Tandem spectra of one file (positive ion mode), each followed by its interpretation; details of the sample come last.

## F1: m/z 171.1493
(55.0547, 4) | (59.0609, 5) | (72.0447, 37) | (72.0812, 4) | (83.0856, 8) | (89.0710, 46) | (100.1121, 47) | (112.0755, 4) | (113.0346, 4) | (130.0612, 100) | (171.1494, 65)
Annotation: Fragment formulas: 100.1121 C6H14N+, 89.0710 C3H9N2O+, 83.0856 C6H11+, 72.0812 C4H10N+, 72.0447 C3H6NO+, 59.0609 C2H7N2+. C9H19N2O+; most likely C9H18N2O as [M+H]+. No structure assigned. (p = 0.91). Eluted at 5.8 min.
Candidates for C9H18N2O [M+H]+, with the chance of each: 3-amino-N-cyclohexylpropanamide, NCCC(=O)NC1CCCCC1 21%; 3-amino-N-(1-methylcyclopentyl)propanamide, CC1(NC(=O)CCN)CCCC1 5%; 2-amino-N-cyclohexylpropanamide, CC(N)C(=O)NC1CCCCC1 3%; 3-Cyclohexyl-1,1-dimethylurea, CN(C)C(=O)NC1CCCCC1 3%; something else 68%

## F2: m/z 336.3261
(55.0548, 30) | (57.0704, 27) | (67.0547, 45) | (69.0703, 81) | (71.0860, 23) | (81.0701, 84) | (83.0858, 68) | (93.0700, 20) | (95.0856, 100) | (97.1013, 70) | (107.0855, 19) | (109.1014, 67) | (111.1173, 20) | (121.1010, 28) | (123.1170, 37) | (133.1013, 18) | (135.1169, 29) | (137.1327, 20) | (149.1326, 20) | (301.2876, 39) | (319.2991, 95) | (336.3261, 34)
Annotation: Mass differences fit NH3 to 319.2991. Peaks explained: 319.2991 C22H39O+, 95.0856 C7H11+. A weak lead: FA 22:2 amide, C22H41NO, [M+H]+. (p = 0.61). Eluted at 5.9 min.

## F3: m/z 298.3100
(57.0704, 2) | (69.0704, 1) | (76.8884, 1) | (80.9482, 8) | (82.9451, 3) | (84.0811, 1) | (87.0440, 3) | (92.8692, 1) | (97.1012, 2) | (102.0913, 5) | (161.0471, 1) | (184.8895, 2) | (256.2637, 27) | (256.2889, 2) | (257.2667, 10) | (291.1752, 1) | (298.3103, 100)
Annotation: Mass differences fit C3H6 to 256.2637. Best ion formula, uncertain: C19H40NO+. A better scan would help confirm this. (p = 0.87). Eluted at 5.9 min.
Candidates for C19H39NO [M+H]+, with the chance of each: Tridemorph, CCCCCCCCCCCCCN1CC(C)OC(C)C1 24%; N-octadecylformamide, CCCCCCCCCCCCCCCCCCNC=O 4%; nonadecanamide, CCCCCCCCCCCCCCCCCCC(N)=O 3%; something else 69%

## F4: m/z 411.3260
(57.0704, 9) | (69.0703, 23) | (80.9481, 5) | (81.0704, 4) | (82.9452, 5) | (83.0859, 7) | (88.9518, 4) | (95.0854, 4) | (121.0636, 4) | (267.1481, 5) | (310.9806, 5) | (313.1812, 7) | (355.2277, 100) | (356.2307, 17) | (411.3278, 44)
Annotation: The ion is C28H43O2+. A better scan would help confirm this. Some main peaks are unassigned, so the spectrum may be mixed. Eluted at 5.9 min.

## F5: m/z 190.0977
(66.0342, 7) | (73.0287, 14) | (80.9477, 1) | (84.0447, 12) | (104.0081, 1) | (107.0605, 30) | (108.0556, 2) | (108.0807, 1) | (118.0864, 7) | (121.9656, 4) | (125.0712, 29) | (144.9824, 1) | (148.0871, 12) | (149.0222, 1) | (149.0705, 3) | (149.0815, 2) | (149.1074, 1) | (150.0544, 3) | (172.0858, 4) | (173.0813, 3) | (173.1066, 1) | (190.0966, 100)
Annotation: Mass differences fit C2H2O to 148.0871. Peaks explained: 149.0705 C8H9N2O+, 148.0871 C8H10N3+, 125.0712 C6H9N2O+, 107.0605 C6H7N2+, 84.0447 C4H6NO+, 66.0342 C4H4N+. C10H12N3O+; most likely C10H11N3O as [M+H]+. No structure assigned. (p = 0.72). Eluted at 5.9 min.
Candidates for C10H11N3O [M+H]+, with the chance of each: Cc1cc(C)n2c(=O)cc(C)nc2n1 (in silico) 12%; something else 88%

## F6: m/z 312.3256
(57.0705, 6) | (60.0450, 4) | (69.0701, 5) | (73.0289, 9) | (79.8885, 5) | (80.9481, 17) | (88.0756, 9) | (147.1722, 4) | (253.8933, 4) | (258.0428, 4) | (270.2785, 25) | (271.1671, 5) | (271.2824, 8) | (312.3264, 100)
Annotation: Mass differences fit C3H6 to 270.2785. Main product ions: 270.2785 C17H36NO+, 88.0756 C4H10NO+, 69.0701 C5H9+, 57.0705 C4H9+. C20H42NO+; most likely C20H41NO as [M+H]+. No structure assigned. Eluted at 5.9 min.

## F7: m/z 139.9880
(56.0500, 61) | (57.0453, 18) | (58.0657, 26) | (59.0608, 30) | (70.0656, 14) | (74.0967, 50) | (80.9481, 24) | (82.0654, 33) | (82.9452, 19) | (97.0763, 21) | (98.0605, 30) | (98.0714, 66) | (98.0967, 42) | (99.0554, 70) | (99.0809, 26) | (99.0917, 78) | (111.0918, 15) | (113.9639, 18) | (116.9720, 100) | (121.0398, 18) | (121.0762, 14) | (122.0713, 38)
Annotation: No annotation. Eluted at 5.9 min.

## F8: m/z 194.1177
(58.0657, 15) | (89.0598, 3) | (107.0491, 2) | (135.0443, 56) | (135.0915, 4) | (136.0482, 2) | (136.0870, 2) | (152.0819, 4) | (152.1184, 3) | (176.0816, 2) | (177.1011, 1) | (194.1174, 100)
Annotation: Mass differences fit C3H9N to 135.0443. Main product ions: 135.0443 C8H7O2+, 58.0657 C3H8N+. C11H16NO2+; most likely C11H16NO2 as [M]+. No structure assigned. (p = 0.86). Eluted at 5.9 min.
Candidates for C11H16NO2 [M]+, with the chance of each: (4-carboxyphenyl)methyl-trimethylazanium, C[N+](C)(C)Cc1ccc(C(=O)O)cc1 57%; (3-carboxyphenyl)methyl-trimethylazanium, C[N+](C)(C)Cc1cccc(C(=O)O)c1 6%; something else 37%

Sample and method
Source given for the study: environmental samples
Mass spectrometer: Q Exactive
Preparation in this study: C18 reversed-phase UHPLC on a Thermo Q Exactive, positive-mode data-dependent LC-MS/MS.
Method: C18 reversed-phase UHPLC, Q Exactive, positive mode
Study: EMP 500 Metabolomics
Accession: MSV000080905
